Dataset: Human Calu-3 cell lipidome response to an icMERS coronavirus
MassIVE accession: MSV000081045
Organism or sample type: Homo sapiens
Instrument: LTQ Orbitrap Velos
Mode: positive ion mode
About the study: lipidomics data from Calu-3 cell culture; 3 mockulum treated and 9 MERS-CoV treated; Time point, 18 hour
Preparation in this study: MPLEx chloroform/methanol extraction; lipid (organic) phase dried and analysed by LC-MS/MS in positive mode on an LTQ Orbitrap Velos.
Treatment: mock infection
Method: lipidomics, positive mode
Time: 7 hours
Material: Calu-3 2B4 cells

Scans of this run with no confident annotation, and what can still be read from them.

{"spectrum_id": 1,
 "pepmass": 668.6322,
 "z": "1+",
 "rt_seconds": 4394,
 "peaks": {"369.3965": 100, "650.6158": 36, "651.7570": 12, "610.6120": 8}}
Ion formula probably C45H82NO2+.

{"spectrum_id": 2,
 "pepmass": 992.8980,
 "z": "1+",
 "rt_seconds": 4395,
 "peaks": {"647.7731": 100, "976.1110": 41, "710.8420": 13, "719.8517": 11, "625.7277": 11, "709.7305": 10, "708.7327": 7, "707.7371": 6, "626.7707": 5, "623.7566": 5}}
Ion formula probably C65H118NO5+. A better scan would help confirm this.

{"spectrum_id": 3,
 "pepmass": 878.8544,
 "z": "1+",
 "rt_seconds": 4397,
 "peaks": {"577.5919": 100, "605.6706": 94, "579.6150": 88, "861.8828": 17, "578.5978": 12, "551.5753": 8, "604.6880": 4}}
Ion formula probably C56H112NO5+. A better scan would help confirm this.

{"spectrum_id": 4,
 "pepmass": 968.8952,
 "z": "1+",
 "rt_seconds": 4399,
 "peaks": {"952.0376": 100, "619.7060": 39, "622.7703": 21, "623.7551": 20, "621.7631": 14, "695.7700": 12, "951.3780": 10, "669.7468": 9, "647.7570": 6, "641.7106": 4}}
Ion formula probably C63H118NO5+. A better scan would help confirm this.

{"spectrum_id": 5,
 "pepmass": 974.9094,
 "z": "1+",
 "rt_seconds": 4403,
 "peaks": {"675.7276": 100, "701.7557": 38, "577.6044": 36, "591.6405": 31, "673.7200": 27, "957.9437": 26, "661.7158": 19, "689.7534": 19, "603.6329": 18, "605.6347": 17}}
Ion formula probably C62H120NO6+.

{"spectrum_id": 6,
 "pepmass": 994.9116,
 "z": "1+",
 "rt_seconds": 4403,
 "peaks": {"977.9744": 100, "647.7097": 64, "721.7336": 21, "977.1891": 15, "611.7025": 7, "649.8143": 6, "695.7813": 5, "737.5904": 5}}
Ion formula probably C65H120NO5+. Another ion of the same compound would help confirm this.

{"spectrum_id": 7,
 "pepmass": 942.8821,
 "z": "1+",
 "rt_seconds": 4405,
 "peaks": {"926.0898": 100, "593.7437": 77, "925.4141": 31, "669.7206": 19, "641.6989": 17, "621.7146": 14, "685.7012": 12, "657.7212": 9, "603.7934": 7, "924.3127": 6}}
Ion formula probably C61H116NO5+. A better scan would help confirm this.

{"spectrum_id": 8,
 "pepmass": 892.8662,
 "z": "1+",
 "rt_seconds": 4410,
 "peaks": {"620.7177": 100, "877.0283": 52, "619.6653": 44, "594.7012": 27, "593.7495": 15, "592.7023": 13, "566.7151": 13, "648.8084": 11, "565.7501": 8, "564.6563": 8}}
Ion formula probably C57H114NO5+. A better scan would help confirm this.

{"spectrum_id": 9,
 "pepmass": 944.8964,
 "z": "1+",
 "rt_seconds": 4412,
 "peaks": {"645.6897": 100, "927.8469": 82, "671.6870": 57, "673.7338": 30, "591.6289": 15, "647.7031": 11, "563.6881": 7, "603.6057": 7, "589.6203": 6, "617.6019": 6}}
Ion formula probably C61H118NO5+. A better scan would help confirm this.

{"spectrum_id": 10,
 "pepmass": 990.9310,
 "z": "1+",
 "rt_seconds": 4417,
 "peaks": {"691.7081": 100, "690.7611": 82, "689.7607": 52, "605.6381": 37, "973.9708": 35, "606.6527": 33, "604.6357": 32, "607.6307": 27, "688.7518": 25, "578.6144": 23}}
Ion formula probably C63H122NO6+. The selected precursor is its M+2 isotope peak.

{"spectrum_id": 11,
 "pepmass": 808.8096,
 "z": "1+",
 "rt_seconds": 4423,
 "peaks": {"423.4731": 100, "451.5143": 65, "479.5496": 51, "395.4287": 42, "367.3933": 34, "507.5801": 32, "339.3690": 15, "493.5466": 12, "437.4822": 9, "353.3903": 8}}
Ion formula probably C52H106NO4+. A better scan would help confirm this. Some main peaks are unassigned, so the spectrum may be mixed.

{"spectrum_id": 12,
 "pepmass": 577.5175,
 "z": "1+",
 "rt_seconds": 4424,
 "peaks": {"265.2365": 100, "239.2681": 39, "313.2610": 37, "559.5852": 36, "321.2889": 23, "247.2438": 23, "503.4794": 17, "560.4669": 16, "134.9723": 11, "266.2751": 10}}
Ion formula probably C37H69O4+.

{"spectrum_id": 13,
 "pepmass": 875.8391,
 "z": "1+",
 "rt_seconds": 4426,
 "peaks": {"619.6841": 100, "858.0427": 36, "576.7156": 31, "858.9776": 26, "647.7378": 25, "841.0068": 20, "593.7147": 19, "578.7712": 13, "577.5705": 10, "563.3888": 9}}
Ion formula probably C57H111O5+. A better scan would help confirm this.

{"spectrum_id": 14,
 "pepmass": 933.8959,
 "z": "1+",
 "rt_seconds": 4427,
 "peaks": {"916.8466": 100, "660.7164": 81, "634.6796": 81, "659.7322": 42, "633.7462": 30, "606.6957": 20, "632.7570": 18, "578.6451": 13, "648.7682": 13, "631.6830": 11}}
Ion formula probably C59H117N2O5+. A better scan would help confirm this.

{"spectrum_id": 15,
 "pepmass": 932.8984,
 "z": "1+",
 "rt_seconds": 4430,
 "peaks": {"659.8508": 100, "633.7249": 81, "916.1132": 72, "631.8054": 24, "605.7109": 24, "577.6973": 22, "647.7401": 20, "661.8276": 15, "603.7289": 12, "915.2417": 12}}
Ion formula probably C60H118NO5+.

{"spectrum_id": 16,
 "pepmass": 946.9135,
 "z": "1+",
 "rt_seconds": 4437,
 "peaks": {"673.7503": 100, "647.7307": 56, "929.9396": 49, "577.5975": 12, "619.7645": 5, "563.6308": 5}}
Ion formula probably C61H120NO5+. A better scan would help confirm this.

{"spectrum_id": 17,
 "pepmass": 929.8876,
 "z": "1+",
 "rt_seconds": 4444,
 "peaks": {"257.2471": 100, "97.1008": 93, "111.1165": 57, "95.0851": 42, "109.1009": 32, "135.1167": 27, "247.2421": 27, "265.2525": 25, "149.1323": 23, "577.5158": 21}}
C61H117O5+; most likely C61H116O5 as [M+H]+. No structure assigned.
Fragment ions: 95.0851 C7H11+; 97.1008 C7H13+; 109.1009 C8H13+; 111.1165 C8H15+; 135.1167 C10H15+; 149.1323 C11H17+; 247.2421 C18H31+; 257.2471 C16H33O2+; 265.2525 C18H33O+

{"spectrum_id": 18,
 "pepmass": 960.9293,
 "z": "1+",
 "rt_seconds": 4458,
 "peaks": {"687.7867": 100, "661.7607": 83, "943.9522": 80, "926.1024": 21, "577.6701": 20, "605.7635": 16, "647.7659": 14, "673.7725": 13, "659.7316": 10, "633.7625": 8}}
Ion formula probably C62H122NO5+. A better scan would help confirm this.

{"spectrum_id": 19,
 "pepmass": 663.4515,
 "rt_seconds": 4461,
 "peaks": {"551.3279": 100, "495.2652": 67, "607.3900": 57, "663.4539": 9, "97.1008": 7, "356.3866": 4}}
[M+H]+ of C42H63O4P; best candidate, uncertain: Tris(2,4-di-tert-butylphenyl)phosphate, CC(C)(C)c1ccc(OP(=O)(Oc2ccc(C(C)(C)C)cc2C(C)(C)C)Oc2ccc(C(C)(C)C)cc2C(C)(C)C)c(C(C)(C)C)c1. Likely class: Organic phosphoric acids and derivatives.
Candidates for C42H63O4P [M+H]+, with the chance of each: Tris(2,4-di-tert-butylphenyl)phosphate, CC(C)(C)c1ccc(OP(=O)(Oc2ccc(C(C)(C)C)cc2C(C)(C)C)Oc2ccc(C(C)(C)C)cc2C(C)(C)C)c(C(C)(C)C)c1, p=0.53; tris(3,5-ditert-butylphenyl) phosphate, CC(C)(C)c1cc(OP(=O)(Oc2cc(C(C)(C)C)cc(C(C)(C)C)c2)Oc2cc(C(C)(C)C)cc(C(C)(C)C)c2)cc(C(C)(C)C)c1, p=0.04; none of these, p=0.43
Fragment ions: 97.1008 C7H13+; 495.2652 C30H40O4P+; 551.3279 C34H48O4P+; 607.3900 C38H56O4P+ (loss of C4H8); 663.4539 precursor

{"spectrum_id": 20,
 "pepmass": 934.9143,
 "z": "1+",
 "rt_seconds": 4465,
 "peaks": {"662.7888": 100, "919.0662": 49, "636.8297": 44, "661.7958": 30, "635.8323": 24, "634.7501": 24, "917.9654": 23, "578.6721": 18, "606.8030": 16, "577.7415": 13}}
Ion formula probably C60H120NO5+. A better scan would help confirm this.

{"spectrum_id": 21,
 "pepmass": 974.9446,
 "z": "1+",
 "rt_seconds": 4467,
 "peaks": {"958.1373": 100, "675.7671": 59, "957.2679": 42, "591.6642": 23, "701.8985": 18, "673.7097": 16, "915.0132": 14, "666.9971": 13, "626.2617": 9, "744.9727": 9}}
Ion formula probably C63H124NO5+. A better scan would help confirm this.

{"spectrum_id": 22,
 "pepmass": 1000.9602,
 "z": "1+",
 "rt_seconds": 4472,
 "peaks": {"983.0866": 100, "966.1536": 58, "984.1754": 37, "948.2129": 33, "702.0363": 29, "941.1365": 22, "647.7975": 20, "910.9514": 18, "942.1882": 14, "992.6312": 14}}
Ion formula probably C65H126NO5+. A better scan would help confirm this.

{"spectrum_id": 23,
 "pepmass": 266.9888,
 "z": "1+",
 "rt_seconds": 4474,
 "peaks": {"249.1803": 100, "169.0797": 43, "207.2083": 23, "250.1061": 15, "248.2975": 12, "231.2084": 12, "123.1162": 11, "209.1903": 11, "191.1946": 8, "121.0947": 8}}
Reads as inorganic or metal-containing ion. A better scan would help confirm this.

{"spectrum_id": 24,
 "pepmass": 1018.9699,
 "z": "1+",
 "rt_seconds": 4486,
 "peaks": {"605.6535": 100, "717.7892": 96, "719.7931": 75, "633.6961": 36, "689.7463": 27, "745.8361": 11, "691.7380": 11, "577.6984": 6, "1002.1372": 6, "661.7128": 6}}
Ion formula probably C65H128NO6+.

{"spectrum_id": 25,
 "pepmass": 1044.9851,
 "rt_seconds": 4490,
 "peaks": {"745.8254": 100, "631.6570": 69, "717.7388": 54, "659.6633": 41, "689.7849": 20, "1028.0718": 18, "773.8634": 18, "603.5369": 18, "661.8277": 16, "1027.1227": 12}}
Ion formula probably C67H130NO6+.

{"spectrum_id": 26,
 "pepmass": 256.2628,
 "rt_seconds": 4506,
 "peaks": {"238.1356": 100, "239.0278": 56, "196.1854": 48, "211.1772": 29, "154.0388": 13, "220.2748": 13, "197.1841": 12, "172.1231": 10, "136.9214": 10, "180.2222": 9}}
Ion formula probably C16H34NO+. Some main peaks are unassigned, so the spectrum may be mixed.

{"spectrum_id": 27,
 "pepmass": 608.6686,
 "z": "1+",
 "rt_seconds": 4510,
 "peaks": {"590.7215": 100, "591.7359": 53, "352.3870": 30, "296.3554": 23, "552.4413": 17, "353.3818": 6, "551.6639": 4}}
Ion formula C41H86NO+; adduct and structure open. A better scan would help confirm this.

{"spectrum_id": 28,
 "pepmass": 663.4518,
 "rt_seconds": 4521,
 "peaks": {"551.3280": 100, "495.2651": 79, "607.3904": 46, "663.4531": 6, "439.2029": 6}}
[M+H]+ of C42H63O4P; best candidate, uncertain: Tris(2,4-di-tert-butylphenyl)phosphate, CC(C)(C)c1ccc(OP(=O)(Oc2ccc(C(C)(C)C)cc2C(C)(C)C)Oc2ccc(C(C)(C)C)cc2C(C)(C)C)c(C(C)(C)C)c1. Likely class: Organic phosphoric acids and derivatives.
Candidates for C42H63O4P [M+H]+, with the chance of each: Tris(2,4-di-tert-butylphenyl)phosphate, CC(C)(C)c1ccc(OP(=O)(Oc2ccc(C(C)(C)C)cc2C(C)(C)C)Oc2ccc(C(C)(C)C)cc2C(C)(C)C)c(C(C)(C)C)c1, p=0.54; tris(3,5-ditert-butylphenyl) phosphate, CC(C)(C)c1cc(OP(=O)(Oc2cc(C(C)(C)C)cc(C(C)(C)C)c2)Oc2cc(C(C)(C)C)cc(C(C)(C)C)c2)cc(C(C)(C)C)c1, p=0.04; none of these, p=0.42
Fragment ions: 439.2029 C26H32O4P+; 495.2651 C30H40O4P+; 551.3280 C34H48O4P+; 607.3904 C38H56O4P+ (loss of C4H8); 663.4531 precursor

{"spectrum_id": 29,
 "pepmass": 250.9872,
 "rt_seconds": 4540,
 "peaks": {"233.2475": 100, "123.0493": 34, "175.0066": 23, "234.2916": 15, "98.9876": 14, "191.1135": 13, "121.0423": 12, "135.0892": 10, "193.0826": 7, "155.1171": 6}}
Reads as inorganic or metal-containing ion. A better scan would help confirm this.

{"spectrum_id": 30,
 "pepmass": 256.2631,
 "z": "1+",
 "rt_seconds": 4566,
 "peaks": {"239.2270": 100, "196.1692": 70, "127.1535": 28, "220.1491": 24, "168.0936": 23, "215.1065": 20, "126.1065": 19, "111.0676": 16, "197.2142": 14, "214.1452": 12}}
Ion formula probably C16H34NO+. A better scan would help confirm this. Some main peaks are unassigned, so the spectrum may be mixed.

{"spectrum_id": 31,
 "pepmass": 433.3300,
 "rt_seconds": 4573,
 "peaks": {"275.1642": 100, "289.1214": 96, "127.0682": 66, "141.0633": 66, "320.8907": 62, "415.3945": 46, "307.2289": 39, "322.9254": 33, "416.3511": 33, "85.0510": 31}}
Ion formula probably C27H45O4+. Some main peaks are unassigned, so the spectrum may be mixed.

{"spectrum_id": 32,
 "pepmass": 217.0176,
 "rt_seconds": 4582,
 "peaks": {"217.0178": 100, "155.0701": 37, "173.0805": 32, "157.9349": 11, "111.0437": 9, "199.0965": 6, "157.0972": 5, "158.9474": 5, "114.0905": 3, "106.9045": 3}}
Small ions: 111.0437 C6H7O2+.

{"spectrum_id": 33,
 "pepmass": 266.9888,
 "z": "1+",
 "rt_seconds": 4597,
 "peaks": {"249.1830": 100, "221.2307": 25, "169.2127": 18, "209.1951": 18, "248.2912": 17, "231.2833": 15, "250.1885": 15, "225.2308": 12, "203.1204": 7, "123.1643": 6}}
Reads as inorganic or metal-containing ion. A better scan would help confirm this.

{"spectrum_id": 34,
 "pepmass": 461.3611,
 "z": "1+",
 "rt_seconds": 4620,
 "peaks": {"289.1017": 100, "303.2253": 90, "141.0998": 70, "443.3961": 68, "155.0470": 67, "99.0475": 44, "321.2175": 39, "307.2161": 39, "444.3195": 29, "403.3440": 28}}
Ion formula probably C29H49O4+. A better scan would help confirm this. Some main peaks are unassigned, so the spectrum may be mixed.
